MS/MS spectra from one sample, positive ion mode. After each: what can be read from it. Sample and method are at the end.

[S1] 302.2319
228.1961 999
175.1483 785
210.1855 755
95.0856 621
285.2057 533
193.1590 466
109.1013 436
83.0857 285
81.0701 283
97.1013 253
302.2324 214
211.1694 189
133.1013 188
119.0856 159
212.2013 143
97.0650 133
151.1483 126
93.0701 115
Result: Fragments with one fitting formula: 151.1483 C11H19+, 109.1013 C8H13+, 97.1013 C7H13+, 97.0650 C6H9O+, 95.0856 C7H11+, 93.0701 C7H9+, 83.0857 C6H11+, 81.0701 C6H9+. Elutes at 7.6 min.

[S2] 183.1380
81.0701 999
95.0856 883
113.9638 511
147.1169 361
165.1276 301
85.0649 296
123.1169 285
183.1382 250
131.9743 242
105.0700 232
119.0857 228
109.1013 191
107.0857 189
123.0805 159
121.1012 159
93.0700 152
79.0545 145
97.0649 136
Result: Fragments with one fitting formula: 165.1276 C11H17O+, 123.1169 C9H15+, 123.0805 C8H11O+, 121.1012 C9H13+, 109.1013 C8H13+, 107.0857 C8H11+, 97.0649 C6H9O+, 95.0856 C7H11+, 93.0700 C7H9+, 85.0649 C5H9O+, 81.0701 C6H9+, 79.0545 C6H7+. Elutes at 7.6 min.

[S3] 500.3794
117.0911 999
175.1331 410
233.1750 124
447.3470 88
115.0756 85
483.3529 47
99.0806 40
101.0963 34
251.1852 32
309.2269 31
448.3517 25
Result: Fragments with one fitting formula: 117.0911 C6H13O2+, 115.0756 C6H11O2+. Elutes at 7.6 min.

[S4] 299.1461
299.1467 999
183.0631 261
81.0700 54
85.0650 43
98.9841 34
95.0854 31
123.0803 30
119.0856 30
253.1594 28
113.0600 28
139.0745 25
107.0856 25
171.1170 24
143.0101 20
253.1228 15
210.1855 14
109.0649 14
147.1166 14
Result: Fragments with one fitting formula: 171.1170 C13H15+, 147.1166 C11H15+, 123.0803 C8H11O+, 119.0856 C9H11+, 113.0600 C6H9O2+, 109.0649 C7H9O+, 107.0856 C8H11+, 95.0854 C7H11+, 85.0650 C5H9O+, 81.0700 C6H9+. Elutes at 7.7 min.

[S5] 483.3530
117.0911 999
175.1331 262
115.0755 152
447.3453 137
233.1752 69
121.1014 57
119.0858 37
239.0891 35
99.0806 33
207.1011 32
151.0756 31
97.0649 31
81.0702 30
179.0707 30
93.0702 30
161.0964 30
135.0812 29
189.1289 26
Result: Fragments with one fitting formula: 121.1014 C9H13+, 117.0911 C6H13O2+, 115.0755 C6H11O2+. Elutes at 7.7 min.

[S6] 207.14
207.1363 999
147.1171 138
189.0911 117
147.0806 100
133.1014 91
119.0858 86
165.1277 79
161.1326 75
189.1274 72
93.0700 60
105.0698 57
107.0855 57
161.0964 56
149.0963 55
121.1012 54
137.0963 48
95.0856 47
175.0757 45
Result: Fragments with one fitting formula: 165.1277 C11H17O+, 161.1326 C12H17+, 149.0963 C10H13O+, 147.1171 C11H15+, 137.0963 C9H13O+, 133.1014 C10H13+, 119.0858 C9H11+, 95.0856 C7H11+, 93.0700 C7H9+. Elutes at 7.7 min.

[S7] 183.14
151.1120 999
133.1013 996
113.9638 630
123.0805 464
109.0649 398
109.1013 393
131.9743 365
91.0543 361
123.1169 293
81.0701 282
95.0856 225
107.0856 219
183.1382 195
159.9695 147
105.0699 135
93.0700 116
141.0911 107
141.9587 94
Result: Fragments with one fitting formula: 151.1120 C10H15O+, 141.0911 C8H13O2+, 123.0805 C8H11O+, 109.1013 C8H13+, 109.0649 C7H9O+, 107.0856 C8H11+, 95.0856 C7H11+, 93.0700 C7H9+, 81.0701 C6H9+. Elutes at 7.7 min.

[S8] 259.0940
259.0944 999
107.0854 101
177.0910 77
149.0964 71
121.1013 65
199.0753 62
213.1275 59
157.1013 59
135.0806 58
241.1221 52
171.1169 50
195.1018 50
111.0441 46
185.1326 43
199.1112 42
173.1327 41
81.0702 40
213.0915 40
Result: Fragments with one fitting formula: 157.1013 C12H13+, 149.0964 C10H13O+, 135.0806 C9H11O+, 121.1013 C9H13+, 111.0441 C6H7O2+, 107.0854 C8H11+, 81.0702 C6H9+. Elutes at 7.7 min.

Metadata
Source given for the study: environmental samples
Mass spectrometer: Q Exactive
Study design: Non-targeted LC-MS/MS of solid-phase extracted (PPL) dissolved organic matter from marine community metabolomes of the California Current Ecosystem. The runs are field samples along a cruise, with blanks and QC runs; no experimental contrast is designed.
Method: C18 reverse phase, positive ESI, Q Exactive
Latitude and longitude as deposited: 34.85 N, 121.40 W
Study: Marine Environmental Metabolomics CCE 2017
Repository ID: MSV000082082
